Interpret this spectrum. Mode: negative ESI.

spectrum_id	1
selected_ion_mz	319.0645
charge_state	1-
[59.0139]=66 = C2H3O2-
[68.9958]=4 = CH2NaO2-
[71.0139]=30 = C3H3O2-
[73.0294]=4 = C3H5O2-
[78.9591]=19
[85.0296]=14 = C4H5O2-
[87.0091]=5 = C3H3O3-
[89.0245]=81 = C3H5O3-
[99.0090]=8 = C4H3O3-
[101.0243]=9 = C4H5O3-
[105.9815]=4
[113.0245]=7 = C5H5O3-
[119.0353]=7 = C4H7O4-
[201.8952]=4
[204.0825]=4
[228.2314]=4
[251.0776]=100 = C9H15O8-
[273.0598]=5 = C9H14NaO8-
$$$$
Ion C10H16NaO10-, likely [M-H+HCOONa]- of C9H16O8; structure open. Another ion of the same compound would help confirm this. RT 0.9 min. CE 60.

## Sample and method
Sample origin: Quercus ilex
Instrument: Thermo Q Exactive Orbitrap
Preparation in this study: Freeze-dried leaf powder extracted with cold 80% ethanol, sonicated, dried and reconstituted in 50% methanol; UHPLC BEH C18 with water/methanol 0.1% formic acid gradient, Q Exactive Orbitrap, positive and negative modes.
Treatment: control (watered, not inoculated)
Time: day 12
Material: leaf
Method: negative mode
Run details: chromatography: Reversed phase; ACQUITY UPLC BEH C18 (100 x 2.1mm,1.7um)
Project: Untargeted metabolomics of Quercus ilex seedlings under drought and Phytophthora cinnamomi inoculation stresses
